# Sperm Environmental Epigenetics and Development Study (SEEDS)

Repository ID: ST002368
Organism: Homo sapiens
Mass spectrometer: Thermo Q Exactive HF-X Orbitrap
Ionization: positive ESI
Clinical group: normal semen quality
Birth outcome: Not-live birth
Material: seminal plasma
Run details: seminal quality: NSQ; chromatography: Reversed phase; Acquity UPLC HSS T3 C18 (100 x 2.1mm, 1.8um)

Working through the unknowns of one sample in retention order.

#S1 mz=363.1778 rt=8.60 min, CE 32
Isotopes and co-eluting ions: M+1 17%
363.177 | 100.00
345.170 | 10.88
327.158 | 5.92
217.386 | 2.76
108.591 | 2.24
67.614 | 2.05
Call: The ion is C18H28NaO6+. A better scan would help confirm this.

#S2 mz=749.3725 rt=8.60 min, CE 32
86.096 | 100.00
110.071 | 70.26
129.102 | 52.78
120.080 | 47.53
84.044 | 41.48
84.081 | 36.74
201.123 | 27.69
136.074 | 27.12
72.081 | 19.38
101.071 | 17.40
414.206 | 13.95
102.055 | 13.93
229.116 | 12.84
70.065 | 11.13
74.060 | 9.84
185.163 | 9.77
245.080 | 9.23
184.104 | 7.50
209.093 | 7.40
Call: Small ions: 129.102 C6H13N2O+, 120.080 C8H10N+, 110.071 C5H8N3+, 101.071 C4H9N2O+, 86.096 C5H12N+, 84.081 C5H10N+, 84.044 C4H6NO+, 72.081 C4H10N+. Possible markers: 120.080 (phenylalanine immonium), 110.071 (histidine immonium), 86.096 (leucine or isoleucine immonium). Candidate ion formulas, none certain: C36H49N10O8+ (97% of fragment height). The spectrum may be mixed.

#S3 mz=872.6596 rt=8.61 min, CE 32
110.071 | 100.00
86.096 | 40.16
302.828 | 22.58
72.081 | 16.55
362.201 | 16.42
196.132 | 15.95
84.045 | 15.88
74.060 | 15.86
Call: Small ions: 110.071 C5H8N3+, 86.096 C5H12N+, 84.045 C4H6NO+, 74.060 C3H8NO+, 72.081 C4H10N+. Possible markers: 110.071 (histidine immonium), 86.096 (leucine or isoleucine immonium), 84.045 (glutamate or glutamine fragment).

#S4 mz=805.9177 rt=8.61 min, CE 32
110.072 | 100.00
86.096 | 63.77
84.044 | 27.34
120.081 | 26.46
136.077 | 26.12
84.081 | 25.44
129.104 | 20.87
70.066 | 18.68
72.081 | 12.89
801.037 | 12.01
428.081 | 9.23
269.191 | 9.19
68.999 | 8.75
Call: Small ions: 110.072 C5H8N3+, 86.096 C5H12N+, 84.081 C5H10N+, 84.044 C4H6NO+, 72.081 C4H10N+, 70.066 C4H8N+. Possible markers: 110.072 (histidine immonium), 86.096 (leucine or isoleucine immonium), 84.081 (lysine or pipecolate immonium).

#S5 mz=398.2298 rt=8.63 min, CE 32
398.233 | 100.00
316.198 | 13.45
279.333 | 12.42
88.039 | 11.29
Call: The ion is C22H33NNaO4+. This ion alone may not settle the call. The spectrum may be mixed.

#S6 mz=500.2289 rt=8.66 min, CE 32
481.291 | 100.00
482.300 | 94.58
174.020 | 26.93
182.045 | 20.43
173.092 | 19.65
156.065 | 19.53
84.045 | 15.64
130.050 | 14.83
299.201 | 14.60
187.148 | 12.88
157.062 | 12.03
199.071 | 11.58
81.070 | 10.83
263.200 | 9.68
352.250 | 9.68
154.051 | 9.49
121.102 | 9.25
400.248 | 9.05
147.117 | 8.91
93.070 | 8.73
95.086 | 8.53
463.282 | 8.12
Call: Small ions: 173.092 C7H13N2O3+, 156.065 C7H10NO3+, 154.051 C7H8NO3+, 147.117 C11H15+, 130.050 C5H8NO3+, 121.102 C9H13+, 84.045 C4H6NO+, 81.070 C6H9+. Possible markers: 84.045 (glutamate or glutamine fragment). The spectrum may be mixed.

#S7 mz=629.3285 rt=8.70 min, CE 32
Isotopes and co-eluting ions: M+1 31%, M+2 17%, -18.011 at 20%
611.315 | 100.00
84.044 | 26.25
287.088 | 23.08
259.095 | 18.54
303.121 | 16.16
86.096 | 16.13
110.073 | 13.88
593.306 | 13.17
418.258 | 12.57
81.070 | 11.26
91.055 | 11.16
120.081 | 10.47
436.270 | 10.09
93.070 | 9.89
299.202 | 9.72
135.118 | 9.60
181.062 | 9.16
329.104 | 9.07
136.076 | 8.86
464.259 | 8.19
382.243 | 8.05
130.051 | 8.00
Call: Small ions: 135.118 C10H15+, 120.081 C8H10N+, 93.070 C7H9+, 91.055 C7H7+, 86.096 C5H12N+, 84.044 C4H6NO+, 81.070 C6H9+. Possible markers: 86.096 (leucine or isoleucine immonium), 84.044 (glutamate or glutamine fragment).

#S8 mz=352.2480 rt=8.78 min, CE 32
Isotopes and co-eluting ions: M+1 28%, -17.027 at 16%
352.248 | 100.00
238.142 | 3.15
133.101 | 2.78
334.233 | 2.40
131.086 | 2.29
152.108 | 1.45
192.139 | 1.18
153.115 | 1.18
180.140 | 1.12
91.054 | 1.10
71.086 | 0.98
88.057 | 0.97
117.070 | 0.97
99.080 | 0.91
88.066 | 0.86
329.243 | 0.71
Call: Fragment formulas: 192.139 C12H18NO+, 152.108 C9H14NO+, 133.101 C10H13+, 131.086 C10H11+. The ion is C20H34NO4+. (p = 0.99)

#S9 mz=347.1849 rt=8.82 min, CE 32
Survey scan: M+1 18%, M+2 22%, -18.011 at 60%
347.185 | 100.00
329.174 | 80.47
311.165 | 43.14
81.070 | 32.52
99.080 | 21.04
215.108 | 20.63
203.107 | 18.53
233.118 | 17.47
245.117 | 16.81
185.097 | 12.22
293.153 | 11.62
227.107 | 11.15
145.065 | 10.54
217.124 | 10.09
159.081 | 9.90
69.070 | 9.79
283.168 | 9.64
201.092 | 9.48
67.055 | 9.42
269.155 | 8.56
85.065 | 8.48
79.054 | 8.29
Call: Mass differences fit H2O to 329.174, 2 H2O to 311.165, 3 H2O to 293.153, CH2O2 + H2O to 283.168. The ion is C20H27O5+. (p = 0.99)

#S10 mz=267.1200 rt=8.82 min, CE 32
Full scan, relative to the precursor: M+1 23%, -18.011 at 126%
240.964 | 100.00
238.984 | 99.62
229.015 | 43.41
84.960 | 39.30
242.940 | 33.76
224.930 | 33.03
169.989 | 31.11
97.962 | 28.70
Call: The ion is C12H20NaO5+. This ion alone may not settle the call.

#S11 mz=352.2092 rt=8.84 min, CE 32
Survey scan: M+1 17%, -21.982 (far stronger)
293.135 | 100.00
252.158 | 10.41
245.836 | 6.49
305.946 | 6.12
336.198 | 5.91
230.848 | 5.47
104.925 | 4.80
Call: Mass differences fit C3H9N to 293.135. Ion formula probably C17H31NNaO5+.

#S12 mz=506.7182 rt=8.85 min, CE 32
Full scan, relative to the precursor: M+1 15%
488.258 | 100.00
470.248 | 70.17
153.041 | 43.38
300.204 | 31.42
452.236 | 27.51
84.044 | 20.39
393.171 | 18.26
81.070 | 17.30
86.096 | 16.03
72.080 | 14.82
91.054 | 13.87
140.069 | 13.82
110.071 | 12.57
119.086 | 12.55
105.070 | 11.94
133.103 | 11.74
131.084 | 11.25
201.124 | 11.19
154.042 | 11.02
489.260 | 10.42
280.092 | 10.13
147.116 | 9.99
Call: Small ions: 147.116 C11H15+, 119.086 C9H11+, 110.071 C5H8N3+, 105.070 C8H9+, 91.054 C7H7+, 84.044 C4H6NO+, 81.070 C6H9+, 72.080 C4H10N+. Possible markers: 84.044 (glutamate or glutamine fragment).

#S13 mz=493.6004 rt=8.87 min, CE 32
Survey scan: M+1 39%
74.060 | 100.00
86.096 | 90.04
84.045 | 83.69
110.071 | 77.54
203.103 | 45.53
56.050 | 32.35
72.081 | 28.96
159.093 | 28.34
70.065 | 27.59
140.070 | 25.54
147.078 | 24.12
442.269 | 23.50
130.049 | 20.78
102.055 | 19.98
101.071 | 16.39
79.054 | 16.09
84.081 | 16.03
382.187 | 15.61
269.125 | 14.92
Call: Small ions: 130.049 C5H8NO3+, 110.071 C5H8N3+, 86.096 C5H12N+, 84.045 C4H6NO+, 74.060 C3H8NO+, 72.081 C4H10N+, 70.065 C4H8N+, 56.050 C3H6N+. Possible markers: 110.071 (histidine immonium), 86.096 (leucine or isoleucine immonium), 84.045 (glutamate or glutamine fragment).

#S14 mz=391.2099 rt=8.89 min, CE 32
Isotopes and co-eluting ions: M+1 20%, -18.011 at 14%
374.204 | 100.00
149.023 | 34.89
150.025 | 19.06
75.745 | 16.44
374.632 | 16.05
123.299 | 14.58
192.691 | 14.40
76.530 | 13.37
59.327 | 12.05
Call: The ion is C20H32NaO6+. A better scan would help confirm this.

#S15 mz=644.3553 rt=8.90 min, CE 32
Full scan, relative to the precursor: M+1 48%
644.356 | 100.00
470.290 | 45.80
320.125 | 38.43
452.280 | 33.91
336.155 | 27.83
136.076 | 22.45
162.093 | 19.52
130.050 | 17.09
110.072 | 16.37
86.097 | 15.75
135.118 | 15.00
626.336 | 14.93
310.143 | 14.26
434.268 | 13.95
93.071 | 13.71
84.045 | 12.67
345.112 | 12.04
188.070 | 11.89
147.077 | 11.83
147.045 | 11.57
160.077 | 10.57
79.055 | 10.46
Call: Small ions: 147.077 C5H11N2O3+, 136.076 C8H10NO+, 130.050 C5H8NO3+, 110.072 C5H8N3+, 86.097 C5H12N+, 84.045 C4H6NO+, 79.055 C6H7+. Possible markers: 136.076 (tyrosine immonium), 110.072 (histidine immonium), 86.097 (leucine or isoleucine immonium).

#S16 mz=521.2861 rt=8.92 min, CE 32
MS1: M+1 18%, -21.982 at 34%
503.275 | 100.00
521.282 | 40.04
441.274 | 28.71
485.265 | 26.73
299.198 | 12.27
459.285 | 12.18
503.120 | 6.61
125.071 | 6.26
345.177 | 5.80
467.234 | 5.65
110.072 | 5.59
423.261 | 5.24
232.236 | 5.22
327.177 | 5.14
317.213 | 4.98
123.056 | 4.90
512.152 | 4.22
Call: Mass differences fit H2O to 503.275, 2 H2O to 485.265. Small ions: 125.071 C6H9N2O+.

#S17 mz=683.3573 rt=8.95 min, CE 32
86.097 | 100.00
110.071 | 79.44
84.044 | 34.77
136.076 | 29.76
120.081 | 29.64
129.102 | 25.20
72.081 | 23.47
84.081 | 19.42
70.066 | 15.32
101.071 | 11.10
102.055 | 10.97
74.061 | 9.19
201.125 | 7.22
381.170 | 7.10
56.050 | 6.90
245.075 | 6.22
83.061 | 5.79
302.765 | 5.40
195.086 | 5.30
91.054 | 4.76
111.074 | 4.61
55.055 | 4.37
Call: Small ions: 136.076 C8H10NO+, 129.102 C6H13N2O+, 120.081 C8H10N+, 110.071 C5H8N3+, 86.097 C5H12N+, 84.081 C5H10N+, 84.044 C4H6NO+, 72.081 C4H10N+. Possible markers: 136.076 (tyrosine immonium), 120.081 (phenylalanine immonium), 110.071 (histidine immonium). The spectrum may be mixed.

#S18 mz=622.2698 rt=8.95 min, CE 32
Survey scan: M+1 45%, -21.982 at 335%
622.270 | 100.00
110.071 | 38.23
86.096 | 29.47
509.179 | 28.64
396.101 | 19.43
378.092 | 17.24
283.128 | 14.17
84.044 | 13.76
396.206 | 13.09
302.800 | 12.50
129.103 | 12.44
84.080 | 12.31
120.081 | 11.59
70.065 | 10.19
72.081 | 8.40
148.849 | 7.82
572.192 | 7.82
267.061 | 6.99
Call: Ion C26H41N5NaO11+, likely [M+Na]+ of C26H41N5O11; structure open. A better scan would help confirm this. (p = 0.89)

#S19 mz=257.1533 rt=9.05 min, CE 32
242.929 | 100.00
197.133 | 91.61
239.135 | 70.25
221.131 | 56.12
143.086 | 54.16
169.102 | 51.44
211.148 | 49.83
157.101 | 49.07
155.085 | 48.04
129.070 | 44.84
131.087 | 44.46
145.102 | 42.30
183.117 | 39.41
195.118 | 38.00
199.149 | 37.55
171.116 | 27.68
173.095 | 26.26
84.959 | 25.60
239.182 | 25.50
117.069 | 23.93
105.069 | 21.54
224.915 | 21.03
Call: Mass differences fit CH2O2 to 211.148, C2H4O2 to 197.133. The ion is C17H21O2+. (p = 1.00) The spectrum may be mixed.

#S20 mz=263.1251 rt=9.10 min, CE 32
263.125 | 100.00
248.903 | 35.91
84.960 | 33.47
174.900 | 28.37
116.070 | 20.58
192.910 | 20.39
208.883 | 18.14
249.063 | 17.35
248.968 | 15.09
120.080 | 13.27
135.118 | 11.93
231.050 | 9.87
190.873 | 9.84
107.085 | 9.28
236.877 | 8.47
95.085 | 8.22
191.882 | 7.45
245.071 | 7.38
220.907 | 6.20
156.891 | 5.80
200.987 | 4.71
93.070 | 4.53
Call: Small ions: 116.070 C5H10NO2+, 107.085 C8H11+, 95.085 C7H11+, 93.070 C7H9+. The spectrum may be mixed.

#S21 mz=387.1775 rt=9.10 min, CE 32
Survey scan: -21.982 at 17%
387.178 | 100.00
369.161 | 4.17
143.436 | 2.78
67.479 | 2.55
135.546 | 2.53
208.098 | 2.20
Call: Ion formula probably C20H28NaO6+. This ion alone may not settle the call.

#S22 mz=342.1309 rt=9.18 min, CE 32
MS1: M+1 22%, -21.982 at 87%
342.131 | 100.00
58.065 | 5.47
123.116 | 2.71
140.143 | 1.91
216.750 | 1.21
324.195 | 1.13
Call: Ion C17H21NNaO5+, likely [M+Na]+ of C17H21NO5; structure open. This ion alone may not settle the call. (p = 0.88)
